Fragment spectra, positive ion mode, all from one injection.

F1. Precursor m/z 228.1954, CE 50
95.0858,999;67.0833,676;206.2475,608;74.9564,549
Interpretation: Ion formula C13H26NO2+; adduct and structure open. It comes off at 343 s.

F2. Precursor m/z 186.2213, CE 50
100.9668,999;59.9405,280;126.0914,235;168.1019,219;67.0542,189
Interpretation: Tentative composition C12H28N+. Much of the strong signal is not assigned to this ion. The spectrum may be mixed. It comes off at 344 s.

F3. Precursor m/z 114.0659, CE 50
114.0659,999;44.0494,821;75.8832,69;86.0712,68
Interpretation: Likely formula C4H7N3O ([M+H]+, ion C4H8N3O+). It comes off at 344 s.
Candidates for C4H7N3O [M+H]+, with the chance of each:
Creatinine, CN1CC(=O)NC1=N: 37%
none of these: 63%
Peaks:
m/z 44.0494 C2H6N+
m/z 86.0712 C3H8N3+
m/z 114.0659 precursor

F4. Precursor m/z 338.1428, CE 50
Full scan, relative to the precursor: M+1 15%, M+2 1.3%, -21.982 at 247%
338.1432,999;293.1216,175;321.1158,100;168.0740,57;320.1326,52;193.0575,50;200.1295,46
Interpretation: Likely N2-Acetyl-glutaminyl-glutamamide, CC(=O)NC(CCC(N)=O)C(=O)NC(CCC(N)=O)C(N)=O or a close isomer (C12H21N5O5, [M+Na]+). Class: Carboxylic acids and derivatives. It comes off at 344 s.
Candidates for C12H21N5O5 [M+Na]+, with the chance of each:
N2-Acetyl-glutaminyl-glutamamide, CC(=O)NC(CCC(N)=O)C(=O)NC(CCC(N)=O)C(N)=O: 75%
none of these: 25%
Peaks:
m/z 168.0740 C5H11N3NaO2+
m/z 293.1216 C11H18N4NaO4+
m/z 320.1326 C12H19N5NaO4+
m/z 321.1158 C12H18N4NaO5+
m/z 338.1432 precursor

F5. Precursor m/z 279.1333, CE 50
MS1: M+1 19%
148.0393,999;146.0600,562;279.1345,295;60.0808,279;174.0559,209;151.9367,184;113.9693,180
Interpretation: Tentative composition C14H19N2O4+. It comes off at 344 s.
Peaks:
m/z 60.0808 C3H10N+
m/z 146.0600 C9H8NO+
m/z 148.0393 C8H6NO2+
m/z 279.1345 precursor

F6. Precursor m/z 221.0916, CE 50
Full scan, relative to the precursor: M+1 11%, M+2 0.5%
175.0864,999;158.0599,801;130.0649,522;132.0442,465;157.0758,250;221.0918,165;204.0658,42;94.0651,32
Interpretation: Tentatively Oxindolylalanine, NC(CC1C(=O)Nc2ccccc21)C(=O)O (C11H12N2O3, [M+H]+). Class: Indoles and derivatives. It comes off at 342 s.
Candidates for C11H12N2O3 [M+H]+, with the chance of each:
Oxindolylalanine, NC(CC1C(=O)Nc2ccccc21)C(=O)O: 64%
O=C(O)C1CC2c3ccccc3NOC2N1: 4%
2-(3-amino-2-oxo-3,4-dihydro-1H-quinolin-4-yl)acetic acid, NC1C(=O)Nc2ccccc2C1CC(=O)O: 4%
O=C(O)C1CC2(O)c3ccccc3NC2N1: 3%
none of these: 25%
Peaks:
m/z 130.0649 C9H8N+
m/z 132.0442 C8H6NO+
m/z 157.0758 C10H9N2+
m/z 158.0599 C10H8NO+
m/z 175.0864 C10H11N2O+
m/z 204.0658 C11H10NO3+
m/z 221.0918 precursor

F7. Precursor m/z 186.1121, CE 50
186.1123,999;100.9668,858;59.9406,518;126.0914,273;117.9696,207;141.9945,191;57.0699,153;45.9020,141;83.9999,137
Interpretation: Ion formula C9H16NO3+; adduct and structure open. This scan alone may not settle the call. Much of the strong signal is not assigned to this ion. The spectrum may be mixed. It comes off at 343 s.

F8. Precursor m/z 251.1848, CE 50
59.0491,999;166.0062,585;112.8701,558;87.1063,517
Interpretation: Tentative composition C12H27O5+. Much of the strong signal is not assigned to this ion. It comes off at 343 s.

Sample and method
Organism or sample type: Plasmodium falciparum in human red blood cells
MS platform: Thermo Orbitrap Exploris 240
Time: 12 h
Strain: PfD7-GFP
Material: red blood cells
Health: infected
Dose: 41 µM
Sample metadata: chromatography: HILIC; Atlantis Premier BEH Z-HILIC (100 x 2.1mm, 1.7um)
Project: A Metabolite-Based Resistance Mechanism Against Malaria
